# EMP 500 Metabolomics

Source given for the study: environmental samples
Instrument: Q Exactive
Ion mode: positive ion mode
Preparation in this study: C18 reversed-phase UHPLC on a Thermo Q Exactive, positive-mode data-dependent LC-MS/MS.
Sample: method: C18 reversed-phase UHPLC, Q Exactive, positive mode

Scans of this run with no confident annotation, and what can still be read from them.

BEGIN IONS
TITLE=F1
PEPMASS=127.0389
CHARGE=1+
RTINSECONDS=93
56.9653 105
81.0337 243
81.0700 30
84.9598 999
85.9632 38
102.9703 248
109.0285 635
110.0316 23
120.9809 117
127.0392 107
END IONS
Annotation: The ion is C6H7O3+. Possibly formed in the source. Much of the strong signal is not assigned to this ion.

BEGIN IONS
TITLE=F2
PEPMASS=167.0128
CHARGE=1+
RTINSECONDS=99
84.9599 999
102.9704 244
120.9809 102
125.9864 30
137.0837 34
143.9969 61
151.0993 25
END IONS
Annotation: Likely inorganic or metal-containing ion. Confidence 0.80.

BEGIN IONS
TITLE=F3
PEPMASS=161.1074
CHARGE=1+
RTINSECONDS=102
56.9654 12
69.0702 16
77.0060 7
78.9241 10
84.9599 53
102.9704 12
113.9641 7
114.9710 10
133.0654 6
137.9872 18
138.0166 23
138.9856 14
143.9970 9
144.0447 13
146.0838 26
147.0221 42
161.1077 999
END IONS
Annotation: Tentative composition C10H13N2+. This ion alone may not settle the call.

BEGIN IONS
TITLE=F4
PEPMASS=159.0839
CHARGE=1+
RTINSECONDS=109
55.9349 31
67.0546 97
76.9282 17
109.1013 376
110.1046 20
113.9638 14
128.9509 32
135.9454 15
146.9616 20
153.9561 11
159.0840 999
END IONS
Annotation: Ion C8H15OS+, likely [M+H]+ of C8H14OS; structure open. Confidence 0.74.
Peak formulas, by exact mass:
- 67.0546 C5H7+ (C3H8OS lost)
- 109.1013 C8H13+ (H2OS lost)
- 159.0840 precursor

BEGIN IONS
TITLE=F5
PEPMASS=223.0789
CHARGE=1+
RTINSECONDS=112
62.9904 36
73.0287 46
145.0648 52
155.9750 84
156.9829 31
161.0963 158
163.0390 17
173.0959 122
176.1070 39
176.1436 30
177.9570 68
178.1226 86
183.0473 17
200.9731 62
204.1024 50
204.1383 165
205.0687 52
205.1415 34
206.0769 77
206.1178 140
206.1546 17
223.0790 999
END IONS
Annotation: Tentative composition C12H15O2S+.

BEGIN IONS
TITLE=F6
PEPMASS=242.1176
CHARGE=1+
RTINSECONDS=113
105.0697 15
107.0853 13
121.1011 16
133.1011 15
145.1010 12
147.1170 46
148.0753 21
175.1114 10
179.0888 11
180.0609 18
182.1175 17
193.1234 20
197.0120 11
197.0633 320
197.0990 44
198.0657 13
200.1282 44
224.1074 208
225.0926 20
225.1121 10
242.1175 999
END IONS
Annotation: The ion is C15H16NO2+. This scan alone may not settle the call.

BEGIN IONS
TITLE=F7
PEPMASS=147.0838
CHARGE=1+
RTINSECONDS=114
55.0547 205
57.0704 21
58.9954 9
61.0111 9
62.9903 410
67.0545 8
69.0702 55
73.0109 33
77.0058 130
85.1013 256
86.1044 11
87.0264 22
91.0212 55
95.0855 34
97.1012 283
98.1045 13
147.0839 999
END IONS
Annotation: Ion C7H15OS+, likely [M+H]+ of C7H14OS; structure open. Confidence 0.84.
Peak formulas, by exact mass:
- 55.0547 C4H7+ (C3H8OS lost)
- 57.0704 C4H9+ (C3H6OS lost)
- 62.9903 CH3OS+ (C6H12 lost)
- 69.0702 C5H9+ (C2H6OS lost)
- 73.0109 C3H5S+ (C4H10O lost)
- 77.0058 C2H5OS+ (C5H10 lost)
- 85.1013 C6H13+ (CH2OS lost)
- 87.0264 C4H7S+ (C3H8O lost)
- 91.0212 C3H7OS+ (C4H8 lost)
- 95.0855 C7H11+ (H4OS lost)
- 97.1012 C7H13+ (H2OS lost)
- 147.0839 precursor

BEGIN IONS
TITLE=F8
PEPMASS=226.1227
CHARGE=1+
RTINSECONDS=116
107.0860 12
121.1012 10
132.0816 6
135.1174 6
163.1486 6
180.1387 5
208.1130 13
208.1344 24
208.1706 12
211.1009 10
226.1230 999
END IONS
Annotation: Tentative composition C15H16NO+. This scan alone may not settle the call.

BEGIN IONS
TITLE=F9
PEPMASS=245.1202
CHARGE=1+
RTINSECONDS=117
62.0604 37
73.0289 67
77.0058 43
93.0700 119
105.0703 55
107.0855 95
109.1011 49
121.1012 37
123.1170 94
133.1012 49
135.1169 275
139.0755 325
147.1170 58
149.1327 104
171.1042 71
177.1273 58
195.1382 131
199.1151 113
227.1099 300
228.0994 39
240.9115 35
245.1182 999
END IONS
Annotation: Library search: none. No formula scored well. Neutral losses: H2O to 227.1099, CH2O2 to 199.1151. Low-mass fragments fit 149.1327 C11H17+, 135.1169 C10H15+, 123.1170 C9H15+, 121.1012 C9H13+, 109.1011 C8H13+, 107.0855 C8H11+, 93.0700 C7H9+, 73.0289 C3H5O2+.

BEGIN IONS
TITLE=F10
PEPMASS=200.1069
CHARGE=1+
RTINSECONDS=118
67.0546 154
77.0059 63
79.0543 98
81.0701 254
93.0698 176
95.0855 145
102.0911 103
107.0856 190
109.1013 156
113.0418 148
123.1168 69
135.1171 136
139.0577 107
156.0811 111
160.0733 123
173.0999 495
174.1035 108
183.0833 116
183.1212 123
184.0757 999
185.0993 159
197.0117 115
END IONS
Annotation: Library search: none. No formula scored well. Low-mass fragments fit 156.0811 C11H10N+, 135.1171 C10H15+, 123.1168 C9H15+, 107.0856 C8H11+, 93.0698 C7H9+, 81.0701 C6H9+, 79.0543 C6H7+, 67.0546 C5H7+.

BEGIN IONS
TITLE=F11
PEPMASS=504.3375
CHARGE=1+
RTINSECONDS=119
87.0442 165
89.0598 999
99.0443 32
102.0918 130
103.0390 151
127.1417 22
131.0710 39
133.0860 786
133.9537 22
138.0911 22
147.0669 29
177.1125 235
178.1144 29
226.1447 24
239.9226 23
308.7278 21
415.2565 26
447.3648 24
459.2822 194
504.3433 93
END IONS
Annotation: Tentatively CCOCCOCCOCCOCCOCCOCCOCCOCCOCCOCCO (C22H46O11, [M+NH4]+). Confidence 0.62.
Structure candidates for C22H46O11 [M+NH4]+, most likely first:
- CCOCCOCCOCCOCCOCCOCCOCCOCCOCCOCCO 0.62
- OCCOCCOCCOCCOCCCCOCCOCCOCCOCCOCCO 0.03
- not listed 0.35
Peak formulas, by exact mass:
- 87.0442 C4H7O2+
- 89.0598 C4H9O2+
- 103.0390 C4H7O3+
- 133.0860 C6H13O3+
- 177.1125 C8H17O4+
- 459.2822 C20H43O11+ (C2H7N lost)
- 504.3433 precursor

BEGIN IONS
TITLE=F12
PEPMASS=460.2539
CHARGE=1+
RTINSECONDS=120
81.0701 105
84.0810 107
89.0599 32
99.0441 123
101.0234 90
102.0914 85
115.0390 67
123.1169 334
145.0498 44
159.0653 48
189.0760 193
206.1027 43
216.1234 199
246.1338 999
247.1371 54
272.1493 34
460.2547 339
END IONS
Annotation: Ion C22H38NO9+, likely [M+H]+ of C22H37NO9; structure open. Confidence 0.87.
Structure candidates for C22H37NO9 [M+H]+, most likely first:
- COC(=O)CCC(=O)OC1CC(C)(C)N(CCOC(=O)CCC(=O)OCCO)C(C)(C)C1 (in silico) 0.20
- not listed 0.80
Peak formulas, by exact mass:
- 81.0701 C6H9+
- 84.0810 C5H10N+
- 99.0441 C5H7O2+
- 101.0234 C4H5O3+
- 102.0914 C5H12NO+
- 115.0390 C5H7O3+
- 123.1169 C9H15+
- 145.0498 C6H9O4+
- 159.0653 C7H11O4+
- 189.0760 C8H13O5+
- 206.1027 C8H16NO5+
- 216.1234 C10H18NO4+
- 246.1338 C11H20NO5+
- 460.2547 precursor

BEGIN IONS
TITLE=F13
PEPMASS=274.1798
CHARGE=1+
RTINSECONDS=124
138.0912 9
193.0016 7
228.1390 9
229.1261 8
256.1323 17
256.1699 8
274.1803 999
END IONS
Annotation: Tentative composition C17H24NO2+.

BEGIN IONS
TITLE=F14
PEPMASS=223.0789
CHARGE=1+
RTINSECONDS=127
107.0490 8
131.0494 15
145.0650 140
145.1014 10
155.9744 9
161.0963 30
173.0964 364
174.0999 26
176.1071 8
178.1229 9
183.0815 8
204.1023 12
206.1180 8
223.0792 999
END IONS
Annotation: Tentative composition C12H15O2S+. Confidence 0.86.
Peak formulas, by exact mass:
- 131.0494 C9H7O+ (C3H8OS lost)
- 145.0650 C10H9O+ (C2H6OS lost)
- 161.0963 C11H13O+ (CH2OS lost)
- 173.0964 C12H13O+ (H2OS lost)
- 223.0792 precursor

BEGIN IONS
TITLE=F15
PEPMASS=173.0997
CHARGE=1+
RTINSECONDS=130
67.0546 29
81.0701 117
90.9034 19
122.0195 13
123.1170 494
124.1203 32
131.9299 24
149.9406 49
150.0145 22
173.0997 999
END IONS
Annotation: Ion C9H17OS+, likely [M+H]+ of C9H16OS; structure open. Confidence 0.86.
Peak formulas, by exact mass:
- 67.0546 C5H7+ (C4H10OS lost)
- 81.0701 C6H9+ (C3H8OS lost)
- 123.1170 C9H15+ (H2OS lost)
- 173.0997 precursor

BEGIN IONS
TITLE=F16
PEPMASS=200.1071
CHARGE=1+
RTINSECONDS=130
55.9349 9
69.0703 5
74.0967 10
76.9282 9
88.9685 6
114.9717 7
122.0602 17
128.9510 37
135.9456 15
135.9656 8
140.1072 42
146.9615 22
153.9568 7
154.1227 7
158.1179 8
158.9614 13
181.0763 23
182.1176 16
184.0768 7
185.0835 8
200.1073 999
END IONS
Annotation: Tentative composition C13H14NO+.

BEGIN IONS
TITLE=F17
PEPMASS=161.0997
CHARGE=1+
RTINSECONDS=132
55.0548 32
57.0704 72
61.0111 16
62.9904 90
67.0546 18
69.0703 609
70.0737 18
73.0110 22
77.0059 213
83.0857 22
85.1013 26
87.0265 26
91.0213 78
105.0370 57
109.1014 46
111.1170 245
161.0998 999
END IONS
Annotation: Ion C8H17OS+, likely [M+H]+ of C8H16OS; structure open. Confidence 0.85.
Structure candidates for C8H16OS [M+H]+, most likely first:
- 1-sulfinyloctane, CCCCCCCC=S=O 0.22
- 3-butyl-1-oxido-2,3,4,5-tetrahydrothiophen-1-ium, CCCCC1CC[S+]([O-])C1 0.04
- 2,4,6-trimethylthiane 1-oxide, CC1CC(C)S(=O)C(C)C1 0.04
- not listed 0.70
Peak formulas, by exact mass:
- 55.0548 C4H7+ (C4H10OS lost)
- 57.0704 C4H9+ (C4H8OS lost)
- 62.9904 CH3OS+ (C7H14 lost)
- 69.0703 C5H9+ (C3H8OS lost)
- 77.0059 C2H5OS+ (C6H12 lost)
- 85.1013 C6H13+ (C2H4OS lost)
- 87.0265 C4H7S+ (C4H10O lost)
- 91.0213 C3H7OS+ (C5H10 lost)
- 105.0370 C4H9OS+ (C4H8 lost)
- 109.1014 C8H13+ (H4OS lost)
- 111.1170 C8H15+ (H2OS lost)
- 161.0998 precursor

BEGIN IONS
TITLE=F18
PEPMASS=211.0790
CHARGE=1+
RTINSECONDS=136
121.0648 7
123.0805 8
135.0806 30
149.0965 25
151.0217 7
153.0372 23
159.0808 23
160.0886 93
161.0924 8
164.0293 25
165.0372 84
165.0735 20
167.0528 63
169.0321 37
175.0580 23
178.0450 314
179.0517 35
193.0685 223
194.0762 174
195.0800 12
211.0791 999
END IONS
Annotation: Ion C11H15O2S+, likely [M+H]+ of C11H14O2S; structure open. Confidence 0.80.
Peak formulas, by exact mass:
- 135.0806 C9H11O+ (C2H4OS lost)
- 149.0965 C10H13O+ (CH2OS lost)
- 153.0372 C8H9OS+ (C3H6O lost)
- 159.0808 C11H11O+ (H4OS lost)
- 160.0886 C11H12O+•
- 165.0372 C9H9OS+ (C2H6O lost)
- 165.0735 C10H13S+ (CH2O2 lost)
- 167.0528 C9H11OS+ (C2H4O lost)
- 169.0321 C8H9O2S+ (C3H6 lost)
- 175.0580 C11H11S+ (2 H2O lost)
- 178.0450 C10H10OS+•
- 193.0685 C11H13OS+ (H2O lost)
- 194.0762 C11H14OS+•
- 211.0791 precursor

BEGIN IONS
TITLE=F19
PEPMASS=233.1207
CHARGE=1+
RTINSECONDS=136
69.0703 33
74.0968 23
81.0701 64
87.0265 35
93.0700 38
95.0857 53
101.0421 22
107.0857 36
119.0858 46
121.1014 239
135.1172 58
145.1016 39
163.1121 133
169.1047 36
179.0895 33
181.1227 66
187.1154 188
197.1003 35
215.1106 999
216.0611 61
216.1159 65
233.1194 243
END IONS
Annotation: Tentative composition C11H21O3S+. Confidence 0.82.
Peak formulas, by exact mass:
- 81.0701 C6H9+ (C5H12O3S lost)
- 95.0857 C7H11+ (C4H10O3S lost)
- 119.0858 C9H11+ (C2H10O3S lost)
- 121.1014 C9H13+ (C2H8O3S lost)
- 135.1172 C10H15+ (CH6O3S lost)
- 163.1121 C11H15O+ (H6O2S lost)
- 181.1227 C11H17O2+ (H4OS lost)
- 187.1154 C10H19OS+ (CH2O2 lost)
- 215.1106 C11H19O2S+ (H2O lost)
- 233.1194 precursor

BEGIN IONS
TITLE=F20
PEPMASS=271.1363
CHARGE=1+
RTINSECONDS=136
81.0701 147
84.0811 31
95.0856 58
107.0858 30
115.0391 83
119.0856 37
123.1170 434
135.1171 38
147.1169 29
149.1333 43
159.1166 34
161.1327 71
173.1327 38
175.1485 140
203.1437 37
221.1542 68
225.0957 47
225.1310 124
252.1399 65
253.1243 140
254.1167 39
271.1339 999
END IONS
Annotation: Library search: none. No formula scored well. Neutral losses: CH2O2 to 225.1310, C2H6O to 225.0957. Low-mass fragments fit 161.1327 C12H17+, 149.1333 C11H17+, 147.1169 C11H15+, 135.1171 C10H15+, 123.1170 C9H15+, 119.0856 C9H11+, 115.0391 C5H7O3+, 107.0858 C8H11+, 95.0856 C7H11+, 84.0811 C5H10N+, 81.0701 C6H9+.

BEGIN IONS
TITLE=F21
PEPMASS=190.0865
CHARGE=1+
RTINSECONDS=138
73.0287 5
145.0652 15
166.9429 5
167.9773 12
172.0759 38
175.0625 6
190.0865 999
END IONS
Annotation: Ion C11H12NO2+, likely [M+H]+ of C11H11NO2; structure open. Confidence 0.77.
Structure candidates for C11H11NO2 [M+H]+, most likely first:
- spiro[2H-isoindole-3,2'-oxolane]-1-one, O=C1NC2(CCCO2)c2ccccc21 0.22
- CC=Cc1cncc2c1C(=O)C(O)C2 (in silico) 0.03
- not listed 0.75
Peak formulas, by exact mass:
- 73.0287 C3H5O2+ (C8H7N lost)
- 145.0652 C10H9O+ (CH3NO lost)
- 172.0759 C11H10NO+ (H2O lost)
- 175.0625 C10H9NO2+•
- 190.0865 precursor

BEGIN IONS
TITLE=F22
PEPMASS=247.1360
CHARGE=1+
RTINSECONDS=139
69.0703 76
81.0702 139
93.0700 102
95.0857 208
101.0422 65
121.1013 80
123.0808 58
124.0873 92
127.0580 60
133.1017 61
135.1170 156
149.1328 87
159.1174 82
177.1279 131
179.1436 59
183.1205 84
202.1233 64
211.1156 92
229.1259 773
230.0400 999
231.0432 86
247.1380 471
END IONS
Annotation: Tentative composition C12H23O3S+. Confidence 0.82.
Peak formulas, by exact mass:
- 69.0703 C5H9+ (C7H14O3S lost)
- 81.0702 C6H9+ (C6H14O3S lost)
- 93.0700 C7H9+ (C5H14O3S lost)
- 95.0857 C7H11+ (C5H12O3S lost)
- 101.0422 C5H9S+ (C7H14O3 lost)
- 121.1013 C9H13+ (C3H10O3S lost)
- 123.0808 C8H11O+ (C4H12O2S lost)
- 127.0580 C7H11S+ (C5H12O3 lost)
- 133.1017 C10H13+ (C2H10O3S lost)
- 135.1170 C10H15+ (C2H8O3S lost)
- 149.1328 C11H17+ (CH6O3S lost)
- 159.1174 C12H15+ (H8O3S lost)
- 177.1279 C12H17O+ (H6O2S lost)
- 179.1436 C12H19O+ (H4O2S lost)
- 183.1205 C11H19S+ (CH2O2 + H2O lost)
- 211.1156 C12H19OS+ (2 H2O lost)
- 229.1259 C12H21O2S+ (H2O lost)
- 247.1380 precursor
